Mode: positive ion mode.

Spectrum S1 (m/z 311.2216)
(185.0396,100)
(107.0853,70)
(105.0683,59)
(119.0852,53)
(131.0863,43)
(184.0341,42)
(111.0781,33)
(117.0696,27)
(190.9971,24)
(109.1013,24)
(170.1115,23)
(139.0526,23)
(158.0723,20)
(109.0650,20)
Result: Likely formula C18H30O4 ([M+H]+, ion C18H31O4+). Some main peaks are unassigned, so the spectrum may be mixed. Observed at 10.6 min.

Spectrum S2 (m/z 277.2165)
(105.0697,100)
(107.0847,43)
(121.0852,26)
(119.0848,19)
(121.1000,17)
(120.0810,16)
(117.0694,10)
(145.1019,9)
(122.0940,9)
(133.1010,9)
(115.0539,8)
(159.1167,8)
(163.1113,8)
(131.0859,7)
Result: Candidate ion formulas, none certain: C18H29O2+ (score 0.51, explains 67%). Under C18H29O2+: main product ions: 163.1113 C11H15O+, 159.1167 C12H15+, 131.0859 C10H11+, 119.0848 C9H11+, 117.0694 C9H9+, 115.0539 C9H7+, 107.0847 C8H11+, 105.0697 C8H9+. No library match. Observed at 10.8 min.

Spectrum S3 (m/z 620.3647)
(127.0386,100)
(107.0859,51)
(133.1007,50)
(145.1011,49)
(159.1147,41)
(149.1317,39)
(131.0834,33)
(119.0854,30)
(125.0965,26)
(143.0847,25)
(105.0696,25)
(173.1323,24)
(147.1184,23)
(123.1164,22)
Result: [M+NH4]+ of C30H50O12; a weak lead is CCC=CCC=CCC=CCCCCCCCC(=O)OCC1OC(CO)(OC2OC(CO)C(O)C(O)C2O)C(O)C1O or something close to it. Observed at 10.7 min.
Assigned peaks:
- m/z 105.0696 C8H9+
- m/z 107.0859 C8H11+
- m/z 119.0854 C9H11+
- m/z 123.1164 C9H15+
- m/z 125.0965 C8H13O+
- m/z 127.0386 C6H7O3+
- m/z 143.0847 C11H11+
- m/z 145.1011 C11H13+
- m/z 149.1317 C11H17+
- m/z 173.1323 C13H17+

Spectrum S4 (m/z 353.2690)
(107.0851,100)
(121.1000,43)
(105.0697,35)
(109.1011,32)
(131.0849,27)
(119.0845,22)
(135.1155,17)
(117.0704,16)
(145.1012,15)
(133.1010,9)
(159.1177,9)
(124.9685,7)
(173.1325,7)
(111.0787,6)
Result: Probably MG 18:3, C21H36O4, as [M+H]+. Observed at 10.7 min.
Assigned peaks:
- m/z 105.0697 C8H9+
- m/z 107.0851 C8H11+
- m/z 109.1011 C8H13+
- m/z 117.0704 C9H9+
- m/z 119.0845 C9H11+
- m/z 131.0849 C10H11+
- m/z 135.1155 C10H15+
- m/z 145.1012 C11H13+
- m/z 173.1325 C13H17+ (C8H20O4 lost)

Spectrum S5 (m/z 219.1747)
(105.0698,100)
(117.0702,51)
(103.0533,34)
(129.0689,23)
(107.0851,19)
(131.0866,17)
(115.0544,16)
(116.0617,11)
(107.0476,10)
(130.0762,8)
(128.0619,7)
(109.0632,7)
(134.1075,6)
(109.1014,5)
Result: Likely formula C15H22O ([M+H]+, ion C15H23O+). Observed at 10.9 min.
Assigned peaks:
- m/z 103.0533 C8H7+ (C7H16O lost)
- m/z 105.0698 C8H9+ (C7H14O lost)
- m/z 107.0851 C8H11+ (C7H12O lost)
- m/z 109.1014 C8H13+ (C7H10O lost)
- m/z 115.0544 C9H7+ (C6H16O lost)
- m/z 116.0617 C9H8+•
- m/z 117.0702 C9H9+ (C6H14O lost)

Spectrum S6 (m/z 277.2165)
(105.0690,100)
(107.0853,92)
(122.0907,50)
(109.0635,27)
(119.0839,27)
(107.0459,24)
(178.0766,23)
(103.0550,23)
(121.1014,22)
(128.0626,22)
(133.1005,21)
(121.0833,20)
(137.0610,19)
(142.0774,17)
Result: Ion formula C18H29O2+; adduct and structure open. This scan alone may not settle the call. Observed at 10.8 min.
Assigned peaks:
- m/z 105.0690 C8H9+ (C10H20O2 lost)
- m/z 107.0853 C8H11+ (C10H18O2 lost)
- m/z 109.0635 C7H9O+ (C11H20O lost)
- m/z 142.0774 C11H10+•
Candidates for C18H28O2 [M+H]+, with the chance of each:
- 19-Nor-5-androstenediol, CC12CCC3C4CCC(O)CC4=CCC3C1CCC2O: 0.09
- Bolandiol, CC12CCC3C4CCC(O)C=C4CCC3C1CCC2O: 0.09
- none of these: 0.82

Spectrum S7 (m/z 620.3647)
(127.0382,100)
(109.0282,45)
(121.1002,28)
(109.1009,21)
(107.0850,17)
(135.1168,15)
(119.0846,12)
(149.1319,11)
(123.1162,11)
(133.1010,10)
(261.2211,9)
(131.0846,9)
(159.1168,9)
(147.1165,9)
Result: [M+NH4]+ of C30H50O12; a weak lead is CCC=CCC=CCC=CCCCCCCCC(=O)OCC1OC(CO)(OC2OC(CO)C(O)C(O)C2O)C(O)C1O or something close to it. Observed at 10.9 min.
Assigned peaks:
- m/z 107.0850 C8H11+
- m/z 109.0282 C6H5O2+
- m/z 109.1009 C8H13+
- m/z 119.0846 C9H11+
- m/z 123.1162 C9H15+
- m/z 127.0382 C6H7O3+
- m/z 131.0846 C10H11+
- m/z 135.1168 C10H15+
- m/z 147.1165 C11H15+
- m/z 149.1319 C11H17+
- m/z 159.1168 C12H15+
- m/z 261.2211 C18H29O+

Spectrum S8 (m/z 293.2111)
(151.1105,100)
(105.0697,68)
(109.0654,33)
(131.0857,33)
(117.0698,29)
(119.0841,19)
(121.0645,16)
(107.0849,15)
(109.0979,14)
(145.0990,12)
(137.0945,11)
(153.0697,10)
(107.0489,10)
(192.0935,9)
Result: Likely formula C18H28O3 ([M+H]+, ion C18H29O3+). Observed at 10.7 min.
Assigned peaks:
- m/z 105.0697 C8H9+ (C10H20O3 lost)
- m/z 107.0489 C7H7O+ (C11H22O2 lost)
- m/z 107.0849 C8H11+ (C10H18O3 lost)
- m/z 109.0654 C7H9O+ (C11H20O2 lost)
- m/z 117.0698 C9H9+ (C9H20O3 lost)
- m/z 121.0645 C8H9O+ (C10H20O2 lost)
- m/z 131.0857 C10H11+ (C8H18O3 lost)
- m/z 151.1105 C10H15O+ (C8H14O2 lost)
- m/z 153.0697 C12H9+ (C6H20O3 lost)
Candidates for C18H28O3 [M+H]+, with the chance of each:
- Mueggelone, CCC=CCC1OC1C=CC1CCCCCCCC(=O)O1: 0.14
- none of these: 0.86

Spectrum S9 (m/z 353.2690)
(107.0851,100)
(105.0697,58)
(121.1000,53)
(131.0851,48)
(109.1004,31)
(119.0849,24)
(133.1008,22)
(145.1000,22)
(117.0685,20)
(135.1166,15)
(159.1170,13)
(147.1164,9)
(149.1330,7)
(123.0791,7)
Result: Probably MG 18:3, C21H36O4, as [M+H]+. Observed at 10.6 min.
Assigned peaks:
- m/z 105.0697 C8H9+
- m/z 107.0851 C8H11+
- m/z 109.1004 C8H13+
- m/z 117.0685 C9H9+
- m/z 119.0849 C9H11+
- m/z 123.0791 C8H11O+
- m/z 131.0851 C10H11+
- m/z 135.1166 C10H15+
- m/z 145.1000 C11H13+
- m/z 147.1164 C11H15+
- m/z 159.1170 C12H15+ (C9H22O4 lost)

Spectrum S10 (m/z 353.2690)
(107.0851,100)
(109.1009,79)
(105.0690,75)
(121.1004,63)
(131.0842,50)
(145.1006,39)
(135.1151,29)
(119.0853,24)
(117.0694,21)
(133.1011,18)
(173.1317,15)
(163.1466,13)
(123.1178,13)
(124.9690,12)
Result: Probably MG 18:3, C21H36O4, as [M+H]+. Observed at 10.7 min.
Assigned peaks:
- m/z 105.0690 C8H9+
- m/z 107.0851 C8H11+
- m/z 109.1009 C8H13+
- m/z 117.0694 C9H9+
- m/z 119.0853 C9H11+
- m/z 131.0842 C10H11+
- m/z 145.1006 C11H13+
- m/z 163.1466 C12H19+ (C9H18O4 lost)
- m/z 173.1317 C13H17+ (C8H20O4 lost)

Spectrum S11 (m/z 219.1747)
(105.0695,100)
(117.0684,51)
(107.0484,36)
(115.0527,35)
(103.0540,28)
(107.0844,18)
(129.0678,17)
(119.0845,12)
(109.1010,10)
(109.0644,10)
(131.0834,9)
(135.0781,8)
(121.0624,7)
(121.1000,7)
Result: Likely formula C15H22O ([M+H]+, ion C15H23O+). Observed at 10.9 min.
Assigned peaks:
- m/z 103.0540 C8H7+ (C7H16O lost)
- m/z 105.0695 C8H9+ (C7H14O lost)
- m/z 107.0484 C7H7O+ (C8H16 lost)
- m/z 107.0844 C8H11+ (C7H12O lost)
- m/z 109.0644 C7H9O+ (C8H14 lost)
- m/z 109.1010 C8H13+ (C7H10O lost)
- m/z 119.0845 C9H11+ (C6H12O lost)

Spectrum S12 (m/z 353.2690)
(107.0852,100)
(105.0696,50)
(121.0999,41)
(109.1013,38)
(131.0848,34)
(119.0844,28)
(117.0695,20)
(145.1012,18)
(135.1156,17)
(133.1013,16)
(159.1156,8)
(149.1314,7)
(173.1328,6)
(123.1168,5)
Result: Probably MG 18:3, C21H36O4, as [M+H]+. Observed at 10.6 min.
Assigned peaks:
- m/z 105.0696 C8H9+
- m/z 107.0852 C8H11+
- m/z 109.1013 C8H13+
- m/z 117.0695 C9H9+
- m/z 119.0844 C9H11+
- m/z 123.1168 C9H15+
- m/z 131.0848 C10H11+
- m/z 135.1156 C10H15+
- m/z 145.1012 C11H13+
- m/z 149.1314 C11H17+
- m/z 159.1156 C12H15+ (C9H22O4 lost)
- m/z 173.1328 C13H17+ (C8H20O4 lost)

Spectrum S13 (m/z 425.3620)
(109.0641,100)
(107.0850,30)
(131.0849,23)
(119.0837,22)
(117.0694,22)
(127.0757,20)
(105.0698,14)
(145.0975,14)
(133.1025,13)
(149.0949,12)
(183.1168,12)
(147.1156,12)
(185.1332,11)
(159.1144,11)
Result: Ion formula probably C26H49O4+. Observed at 10.9 min.
Assigned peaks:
- m/z 105.0698 C8H9+
- m/z 107.0850 C8H11+
- m/z 109.0641 C7H9O+
- m/z 117.0694 C9H9+
- m/z 127.0757 C7H11O2+
- m/z 131.0849 C10H11+
- m/z 147.1156 C11H15+
- m/z 149.0949 C10H13O+
- m/z 183.1168 C14H15+

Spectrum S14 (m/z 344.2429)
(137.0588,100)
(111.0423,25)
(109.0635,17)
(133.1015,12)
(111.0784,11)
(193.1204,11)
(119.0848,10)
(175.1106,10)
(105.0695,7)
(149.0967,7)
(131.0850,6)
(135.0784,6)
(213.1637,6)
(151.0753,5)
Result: Ion formula probably C18H34NO5+. Observed at 10.5 min.
Assigned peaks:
- m/z 105.0695 C8H9+
- m/z 109.0635 C7H9O+
- m/z 119.0848 C9H11+
- m/z 131.0850 C10H11+
- m/z 137.0588 C8H9O2+
- m/z 151.0753 C9H11O2+ (C9H23NO3 lost)
- m/z 175.1106 C12H15O+ (C6H19NO4 lost)
- m/z 213.1637 C16H21+ (C2H13NO5 lost)

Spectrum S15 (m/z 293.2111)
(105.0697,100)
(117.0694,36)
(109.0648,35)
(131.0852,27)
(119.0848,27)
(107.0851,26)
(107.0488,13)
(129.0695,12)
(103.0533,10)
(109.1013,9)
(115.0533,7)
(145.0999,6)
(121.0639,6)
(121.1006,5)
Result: Likely formula C18H28O3 ([M+H]+, ion C18H29O3+). Observed at 10.9 min.
Assigned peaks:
- m/z 103.0533 C8H7+ (C10H22O3 lost)
- m/z 105.0697 C8H9+ (C10H20O3 lost)
- m/z 107.0488 C7H7O+ (C11H22O2 lost)
- m/z 107.0851 C8H11+ (C10H18O3 lost)
- m/z 109.0648 C7H9O+ (C11H20O2 lost)
- m/z 109.1013 C8H13+ (C10H16O3 lost)
- m/z 115.0533 C9H7+ (C9H22O3 lost)
- m/z 117.0694 C9H9+ (C9H20O3 lost)
- m/z 119.0848 C9H11+ (C9H18O3 lost)
- m/z 121.0639 C8H9O+ (C10H20O2 lost)
- m/z 129.0695 C10H9+ (C8H20O3 lost)
- m/z 131.0852 C10H11+ (C8H18O3 lost)
- m/z 145.0999 C11H13+ (C7H16O3 lost)

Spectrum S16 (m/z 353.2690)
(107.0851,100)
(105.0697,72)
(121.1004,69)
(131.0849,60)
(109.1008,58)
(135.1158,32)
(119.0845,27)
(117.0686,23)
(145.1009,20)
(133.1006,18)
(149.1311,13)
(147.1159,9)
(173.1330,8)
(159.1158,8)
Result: Probably MG 18:3, C21H36O4, as [M+H]+. Observed at 10.6 min.
Assigned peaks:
- m/z 105.0697 C8H9+
- m/z 107.0851 C8H11+
- m/z 109.1008 C8H13+
- m/z 117.0686 C9H9+
- m/z 119.0845 C9H11+
- m/z 131.0849 C10H11+
- m/z 135.1158 C10H15+
- m/z 145.1009 C11H13+
- m/z 147.1159 C11H15+
- m/z 149.1311 C11H17+
- m/z 159.1158 C12H15+ (C9H22O4 lost)

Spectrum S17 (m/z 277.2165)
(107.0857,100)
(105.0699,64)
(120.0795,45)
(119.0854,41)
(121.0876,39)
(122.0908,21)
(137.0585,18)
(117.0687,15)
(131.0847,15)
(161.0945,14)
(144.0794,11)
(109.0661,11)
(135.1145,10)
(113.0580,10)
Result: Small ions: 131.0847 C10H11+, 119.0854 C9H11+, 117.0687 C9H9+, 107.0857 C8H11+, 105.0699 C8H9+. No confident formula. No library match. Observed at 10.8 min.

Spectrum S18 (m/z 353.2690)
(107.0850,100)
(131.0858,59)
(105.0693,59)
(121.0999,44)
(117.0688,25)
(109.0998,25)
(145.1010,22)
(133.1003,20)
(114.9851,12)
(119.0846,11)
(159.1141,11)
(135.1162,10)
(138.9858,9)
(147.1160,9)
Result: Tentatively the lipid MG 18:3 (C21H36O4, [M+H]+). Observed at 10.6 min.
Assigned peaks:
- m/z 105.0693 C8H9+
- m/z 107.0850 C8H11+
- m/z 109.0998 C8H13+
- m/z 117.0688 C9H9+
- m/z 119.0846 C9H11+
- m/z 131.0858 C10H11+
- m/z 135.1162 C10H15+
- m/z 145.1010 C11H13+
- m/z 147.1160 C11H15+

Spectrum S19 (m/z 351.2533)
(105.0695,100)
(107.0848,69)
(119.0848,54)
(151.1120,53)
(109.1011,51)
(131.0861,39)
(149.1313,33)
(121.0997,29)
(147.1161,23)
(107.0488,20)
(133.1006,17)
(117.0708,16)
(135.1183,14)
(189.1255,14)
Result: Likely formula C21H34O4 ([M+H]+, ion C21H35O4+). Observed at 10.9 min.
Assigned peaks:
- m/z 105.0695 C8H9+
- m/z 107.0488 C7H7O+
- m/z 107.0848 C8H11+
- m/z 109.1011 C8H13+
- m/z 119.0848 C9H11+
- m/z 147.1161 C11H15+
- m/z 149.1313 C11H17+
- m/z 151.1120 C10H15O+

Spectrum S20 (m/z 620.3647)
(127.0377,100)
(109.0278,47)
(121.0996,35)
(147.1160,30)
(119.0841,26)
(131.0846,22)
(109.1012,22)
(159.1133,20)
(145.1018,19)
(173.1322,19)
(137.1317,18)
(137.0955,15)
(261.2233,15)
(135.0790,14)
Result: [M+NH4]+ of C30H50O12; a weak lead is CCC=CCC=CCC=CCCCCCCCC(=O)OCC1OC(CO)(OC2OC(CO)C(O)C(O)C2O)C(O)C1O or something close to it. Observed at 10.9 min.
Assigned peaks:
- m/z 109.0278 C6H5O2+
- m/z 109.1012 C8H13+
- m/z 127.0377 C6H7O3+
- m/z 131.0846 C10H11+
- m/z 135.0790 C9H11O+
- m/z 137.0955 C9H13O+
- m/z 137.1317 C10H17+
- m/z 147.1160 C11H15+
- m/z 173.1322 C13H17+

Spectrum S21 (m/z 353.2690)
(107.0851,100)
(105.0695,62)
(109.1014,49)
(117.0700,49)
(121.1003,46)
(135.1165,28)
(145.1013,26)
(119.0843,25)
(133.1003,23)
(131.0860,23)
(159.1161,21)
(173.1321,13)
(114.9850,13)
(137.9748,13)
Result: Tentatively the lipid MG 18:3 (C21H36O4, [M+H]+). Observed at 10.7 min.
Assigned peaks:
- m/z 105.0695 C8H9+
- m/z 107.0851 C8H11+
- m/z 109.1014 C8H13+
- m/z 117.0700 C9H9+
- m/z 119.0843 C9H11+
- m/z 131.0860 C10H11+
- m/z 135.1165 C10H15+
- m/z 145.1013 C11H13+
- m/z 159.1161 C12H15+ (C9H22O4 lost)
- m/z 173.1321 C13H17+ (C8H20O4 lost)

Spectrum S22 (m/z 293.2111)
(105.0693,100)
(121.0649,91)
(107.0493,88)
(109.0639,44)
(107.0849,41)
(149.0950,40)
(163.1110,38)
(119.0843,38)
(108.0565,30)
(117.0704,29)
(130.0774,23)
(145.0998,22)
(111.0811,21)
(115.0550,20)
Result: Likely formula C18H28O3 ([M+H]+, ion C18H29O3+). Observed at 10.7 min.
Assigned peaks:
- m/z 105.0693 C8H9+ (C10H20O3 lost)
- m/z 107.0493 C7H7O+ (C11H22O2 lost)
- m/z 107.0849 C8H11+ (C10H18O3 lost)
- m/z 108.0565 C7H8O+•
- m/z 109.0639 C7H9O+ (C11H20O2 lost)
- m/z 117.0704 C9H9+ (C9H20O3 lost)
- m/z 119.0843 C9H11+ (C9H18O3 lost)
- m/z 121.0649 C8H9O+ (C10H20O2 lost)
- m/z 130.0774 C10H10+•
- m/z 145.0998 C11H13+ (C7H16O3 lost)
- m/z 149.0950 C10H13O+ (C8H16O2 lost)
- m/z 163.1110 C11H15O+ (C7H14O2 lost)

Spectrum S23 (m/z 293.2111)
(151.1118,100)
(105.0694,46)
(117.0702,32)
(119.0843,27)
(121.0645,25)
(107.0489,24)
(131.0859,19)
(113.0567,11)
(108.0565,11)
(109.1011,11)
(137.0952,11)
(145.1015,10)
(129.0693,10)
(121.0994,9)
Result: Ion formula probably C18H29O3+. Observed at 10.7 min.
Assigned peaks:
- m/z 105.0694 C8H9+ (C10H20O3 lost)
- m/z 107.0489 C7H7O+ (C11H22O2 lost)
- m/z 108.0565 C7H8O+•
- m/z 109.1011 C8H13+ (C10H16O3 lost)
- m/z 117.0702 C9H9+ (C9H20O3 lost)
- m/z 119.0843 C9H11+ (C9H18O3 lost)
- m/z 121.0645 C8H9O+ (C10H20O2 lost)
- m/z 129.0693 C10H9+ (C8H20O3 lost)
- m/z 131.0859 C10H11+ (C8H18O3 lost)
- m/z 137.0952 C9H13O+ (C9H16O2 lost)
- m/z 145.1015 C11H13+ (C7H16O3 lost)
- m/z 151.1118 C10H15O+ (C8H14O2 lost)
Candidates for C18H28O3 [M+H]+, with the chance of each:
- Mueggelone, CCC=CCC1OC1C=CC1CCCCCCCC(=O)O1: 0.38
- none of these: 0.62

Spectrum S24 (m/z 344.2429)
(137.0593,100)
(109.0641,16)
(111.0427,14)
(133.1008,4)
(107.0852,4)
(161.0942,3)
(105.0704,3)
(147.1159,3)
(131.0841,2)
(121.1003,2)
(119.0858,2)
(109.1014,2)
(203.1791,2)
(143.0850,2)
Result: Ion formula probably C18H34NO5+. Observed at 10.5 min.
Assigned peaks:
- m/z 109.0641 C7H9O+
- m/z 111.0427 C6H7O2+
- m/z 137.0593 C8H9O2+

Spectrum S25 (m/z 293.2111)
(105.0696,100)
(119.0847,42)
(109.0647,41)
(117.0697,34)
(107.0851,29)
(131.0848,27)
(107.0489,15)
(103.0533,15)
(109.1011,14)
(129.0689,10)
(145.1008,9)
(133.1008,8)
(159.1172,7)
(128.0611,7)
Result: Likely formula C18H28O3 ([M+H]+, ion C18H29O3+). Observed at 10.9 min.
Assigned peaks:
- m/z 103.0533 C8H7+ (C10H22O3 lost)
- m/z 105.0696 C8H9+ (C10H20O3 lost)
- m/z 107.0489 C7H7O+ (C11H22O2 lost)
- m/z 107.0851 C8H11+ (C10H18O3 lost)
- m/z 109.0647 C7H9O+ (C11H20O2 lost)
- m/z 109.1011 C8H13+ (C10H16O3 lost)
- m/z 117.0697 C9H9+ (C9H20O3 lost)
- m/z 119.0847 C9H11+ (C9H18O3 lost)
- m/z 129.0689 C10H9+ (C8H20O3 lost)
- m/z 131.0848 C10H11+ (C8H18O3 lost)
- m/z 145.1008 C11H13+ (C7H16O3 lost)
- m/z 159.1172 C12H15+ (C6H14O3 lost)

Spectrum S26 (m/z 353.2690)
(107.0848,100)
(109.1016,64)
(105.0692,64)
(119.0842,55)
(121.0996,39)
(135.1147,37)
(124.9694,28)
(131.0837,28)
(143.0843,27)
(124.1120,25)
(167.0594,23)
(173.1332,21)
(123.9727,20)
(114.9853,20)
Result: Ion formula C21H37O4+; adduct and structure open. Some main peaks are unassigned, so the spectrum may be mixed. Observed at 10.7 min.

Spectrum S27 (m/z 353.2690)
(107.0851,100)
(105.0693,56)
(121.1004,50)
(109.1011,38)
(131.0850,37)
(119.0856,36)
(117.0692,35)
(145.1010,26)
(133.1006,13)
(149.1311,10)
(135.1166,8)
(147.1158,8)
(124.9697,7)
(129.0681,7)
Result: Probably MG 18:3, C21H36O4, as [M+H]+. Observed at 10.7 min.
Assigned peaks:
- m/z 105.0693 C8H9+
- m/z 107.0851 C8H11+
- m/z 109.1011 C8H13+
- m/z 117.0692 C9H9+
- m/z 119.0856 C9H11+
- m/z 131.0850 C10H11+
- m/z 135.1166 C10H15+
- m/z 145.1010 C11H13+
- m/z 147.1158 C11H15+
- m/z 149.1311 C11H17+

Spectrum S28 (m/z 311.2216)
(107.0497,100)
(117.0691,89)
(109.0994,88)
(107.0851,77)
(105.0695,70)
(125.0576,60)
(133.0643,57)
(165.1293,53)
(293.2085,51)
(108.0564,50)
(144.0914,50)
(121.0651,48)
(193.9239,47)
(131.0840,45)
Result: Likely formula C18H30O4 ([M+H]+, ion C18H31O4+). Observed at 10.8 min.
Assigned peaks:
- m/z 105.0695 C8H9+
- m/z 107.0497 C7H7O+
- m/z 107.0851 C8H11+
- m/z 108.0564 C7H8O+•
- m/z 117.0691 C9H9+ (C9H22O4 lost)
- m/z 121.0651 C8H9O+ (C10H22O3 lost)
- m/z 133.0643 C9H9O+ (C9H22O3 lost)
- m/z 293.2085 C18H29O3+ (H2O lost)

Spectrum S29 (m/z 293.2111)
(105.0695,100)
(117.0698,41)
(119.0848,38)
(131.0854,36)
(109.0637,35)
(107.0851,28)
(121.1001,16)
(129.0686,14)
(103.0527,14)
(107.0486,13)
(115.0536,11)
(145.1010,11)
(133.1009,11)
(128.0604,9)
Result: Likely formula C18H28O3 ([M+H]+, ion C18H29O3+). Observed at 11.0 min.
Assigned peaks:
- m/z 105.0695 C8H9+ (C10H20O3 lost)
- m/z 107.0486 C7H7O+ (C11H22O2 lost)
- m/z 107.0851 C8H11+ (C10H18O3 lost)
- m/z 109.0637 C7H9O+ (C11H20O2 lost)
- m/z 115.0536 C9H7+ (C9H22O3 lost)
- m/z 117.0698 C9H9+ (C9H20O3 lost)
- m/z 119.0848 C9H11+ (C9H18O3 lost)
- m/z 129.0686 C10H9+ (C8H20O3 lost)
- m/z 131.0854 C10H11+ (C8H18O3 lost)
- m/z 145.1010 C11H13+ (C7H16O3 lost)

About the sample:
Source: Oldenlandia diffusa
Instrument: 6545 Q-TOF LC/MS
Preparation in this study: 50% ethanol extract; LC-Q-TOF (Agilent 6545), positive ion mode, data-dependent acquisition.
Sample metadata: extract: 50% ethanol; material: herbal medicine (traditional Chinese medicine) extract
Title: TCM BHSSC 50% EtOH extract Positive ion data
Repository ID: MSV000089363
